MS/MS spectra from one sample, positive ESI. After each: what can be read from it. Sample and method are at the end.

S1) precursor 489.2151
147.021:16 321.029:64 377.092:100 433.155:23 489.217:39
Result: Losses from the precursor: C4H8 to 433.155. Candidate ion formulas, none certain: C28H35NaO4P+ 0.24. RT = 20.6 min

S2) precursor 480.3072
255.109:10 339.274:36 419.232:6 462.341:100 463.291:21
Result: Composition C23H47NO7P+; not identified further. A better scan would help confirm this. Much of the strong signal is not assigned to this ion. RT = 20.2 min

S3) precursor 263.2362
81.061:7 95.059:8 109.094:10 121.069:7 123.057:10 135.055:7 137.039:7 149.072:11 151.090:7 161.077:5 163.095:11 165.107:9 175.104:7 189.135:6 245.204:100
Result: Composition C18H31O+; not identified further. A better scan would help confirm this. Much of the strong signal is not assigned to this ion. RT = 21.0 min

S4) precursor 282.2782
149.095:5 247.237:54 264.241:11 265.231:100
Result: Tentative composition C18H36NO+. Much of the strong signal is not assigned to this ion. RT = 20.3 min

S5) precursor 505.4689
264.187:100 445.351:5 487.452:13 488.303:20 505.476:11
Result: Tentative composition C30H62N2NaO2+. This ion alone may not settle the call. RT = 20.4 min

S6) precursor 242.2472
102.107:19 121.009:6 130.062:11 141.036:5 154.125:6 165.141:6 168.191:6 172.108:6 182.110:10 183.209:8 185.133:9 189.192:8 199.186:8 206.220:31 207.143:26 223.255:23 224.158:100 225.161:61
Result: Tentative composition C15H32NO+. A better scan would help confirm this. Much of the strong signal is not assigned to this ion. RT = 19.8 min

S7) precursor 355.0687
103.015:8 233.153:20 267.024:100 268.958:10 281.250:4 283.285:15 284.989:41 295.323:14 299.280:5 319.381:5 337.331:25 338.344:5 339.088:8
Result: Reads as siloxane background ion. A better scan would help confirm this. RT = 20.4 min

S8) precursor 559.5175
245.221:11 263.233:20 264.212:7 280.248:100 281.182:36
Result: Tentative composition C36H67N2O2+. This ion alone may not settle the call. Much of the strong signal is not assigned to this ion. RT = 21.1 min

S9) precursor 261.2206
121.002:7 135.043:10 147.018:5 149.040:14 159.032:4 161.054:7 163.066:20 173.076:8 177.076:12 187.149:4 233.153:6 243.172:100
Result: Tentative composition C18H29O+. A better scan would help confirm this. Much of the strong signal is not assigned to this ion. RT = 20.2 min

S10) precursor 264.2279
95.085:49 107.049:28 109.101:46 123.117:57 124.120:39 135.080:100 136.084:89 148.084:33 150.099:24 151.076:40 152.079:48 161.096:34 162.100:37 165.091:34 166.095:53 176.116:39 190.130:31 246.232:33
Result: Unassigned. RT = 20.1 min

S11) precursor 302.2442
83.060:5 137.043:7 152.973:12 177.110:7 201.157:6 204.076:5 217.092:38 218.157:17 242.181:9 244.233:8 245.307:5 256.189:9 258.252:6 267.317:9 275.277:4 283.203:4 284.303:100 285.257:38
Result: Composition C18H33NNaO+; not identified further. This ion alone may not settle the call. Much of the strong signal is not assigned to this ion. RT = 21.0 min

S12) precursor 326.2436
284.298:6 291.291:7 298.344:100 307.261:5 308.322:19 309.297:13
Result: Composition C20H33NNaO+; not identified further. This ion alone may not settle the call. Much of the strong signal is not assigned to this ion. RT = 20.1 min

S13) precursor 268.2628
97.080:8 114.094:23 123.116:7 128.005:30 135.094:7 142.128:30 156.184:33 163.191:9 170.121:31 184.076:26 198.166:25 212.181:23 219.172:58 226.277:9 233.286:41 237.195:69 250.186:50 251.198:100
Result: Tentative composition C17H34NO+. Much of the strong signal is not assigned to this ion. RT = 20.8 min

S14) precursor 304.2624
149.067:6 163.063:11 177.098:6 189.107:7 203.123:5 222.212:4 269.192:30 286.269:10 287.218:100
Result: Tentative composition C20H34NO+. Much of the strong signal is not assigned to this ion. RT = 20.3 min

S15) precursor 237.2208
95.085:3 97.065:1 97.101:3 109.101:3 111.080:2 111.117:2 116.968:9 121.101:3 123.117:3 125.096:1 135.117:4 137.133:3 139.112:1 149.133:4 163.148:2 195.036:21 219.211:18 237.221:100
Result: Composition C16H29O+; not identified further. RT = 20.8 min.
Fragment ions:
  95.085: C7H11+ (C9H18O lost)
  97.065: C6H9O+ (C10H20 lost)
  97.101: C7H13+ (C9H16O lost)
  109.101: C8H13+ (C8H16O lost)
  111.080: C7H11O+ (C9H18 lost)
  111.117: C8H15+ (C8H14O lost)
  121.101: C9H13+ (C7H16O lost)
  123.117: C9H15+ (C7H14O lost)
  125.096: C8H13O+ (C8H16 lost)
  135.117: C10H15+ (C6H14O lost)
  137.133: C10H17+ (C6H12O lost)
  139.112: C9H15O+ (C7H14 lost)
  149.133: C11H17+ (C5H12O lost)
  163.148: C12H19+ (C4H10O lost)
  219.211: C16H27+ (H2O lost)
  237.221: C16H29O+ (precursor)

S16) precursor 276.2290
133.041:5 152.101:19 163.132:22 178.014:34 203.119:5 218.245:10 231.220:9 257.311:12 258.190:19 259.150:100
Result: Composition C16H31NNaO+; not identified further. This ion alone may not settle the call. Much of the strong signal is not assigned to this ion. RT = 20.5 min

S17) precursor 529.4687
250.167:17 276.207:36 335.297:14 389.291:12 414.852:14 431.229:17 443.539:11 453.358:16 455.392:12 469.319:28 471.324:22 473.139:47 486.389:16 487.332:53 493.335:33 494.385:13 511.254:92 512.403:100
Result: Tentative composition C32H62N2NaO2+. This ion alone may not settle the call. Much of the strong signal is not assigned to this ion. RT = 20.6 min

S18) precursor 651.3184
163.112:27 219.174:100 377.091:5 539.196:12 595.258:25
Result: Losses from the precursor: C4H8 to 595.258. Small ions: 163.112 C11H15O+. Candidate ion formulas, none certain: C30H51O15+ 0.31; C28H52NaO15+ 0.25. RT = 20.3 min

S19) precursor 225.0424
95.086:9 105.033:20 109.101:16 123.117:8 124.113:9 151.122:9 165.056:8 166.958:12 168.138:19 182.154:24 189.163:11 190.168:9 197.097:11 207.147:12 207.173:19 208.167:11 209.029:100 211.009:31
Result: No annotation. RT = 20.9 min

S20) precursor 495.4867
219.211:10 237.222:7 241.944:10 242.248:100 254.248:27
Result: Tentative composition C31H63N2O2+. RT = 19.9 min.
Structure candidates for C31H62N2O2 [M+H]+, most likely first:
  N-[(pentadecanoylamino)methyl]pentadecanamide, CCCCCCCCCCCCCCC(=O)NCNC(=O)CCCCCCCCCCCCCC 0.24
  not listed 0.76
Fragment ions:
  219.211: C16H27+
  237.222: C16H29O+
  242.248: C15H32NO+
  254.248: C16H32NO+

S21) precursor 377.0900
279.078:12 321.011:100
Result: Reads as calcium adduct ion (CaC17H21O7+). A better scan would help confirm this. RT = 20.6 min

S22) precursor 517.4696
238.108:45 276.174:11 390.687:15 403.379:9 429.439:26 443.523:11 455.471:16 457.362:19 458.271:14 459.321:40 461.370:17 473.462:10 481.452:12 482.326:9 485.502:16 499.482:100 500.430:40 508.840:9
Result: Tentative composition C31H62N2NaO2+. This ion alone may not settle the call. RT = 20.0 min

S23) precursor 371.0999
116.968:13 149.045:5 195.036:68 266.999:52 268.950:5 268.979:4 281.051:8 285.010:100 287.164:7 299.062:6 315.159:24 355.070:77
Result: Reads as siloxane background ion. RT = 20.4 min

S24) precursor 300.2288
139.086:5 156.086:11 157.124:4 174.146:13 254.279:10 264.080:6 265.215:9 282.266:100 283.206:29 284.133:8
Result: Composition C18H31NNaO+; not identified further. This ion alone may not settle the call. Much of the strong signal is not assigned to this ion. RT = 20.9 min

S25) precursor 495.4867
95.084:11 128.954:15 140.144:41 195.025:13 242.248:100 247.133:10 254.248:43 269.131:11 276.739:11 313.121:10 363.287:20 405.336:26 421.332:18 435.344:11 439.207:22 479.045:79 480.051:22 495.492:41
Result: Tentative composition C31H63N2O2+. RT = 21.0 min

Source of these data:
Sample origin: Homo sapiens
Mass spectrometer: LTQ Orbitrap Velos
Material: Calu-3 2B4 cells
Method: lipidomics, positive mode
Treatment: MERS-CoV delta4b mutant infection
Time: 18 hours
Project: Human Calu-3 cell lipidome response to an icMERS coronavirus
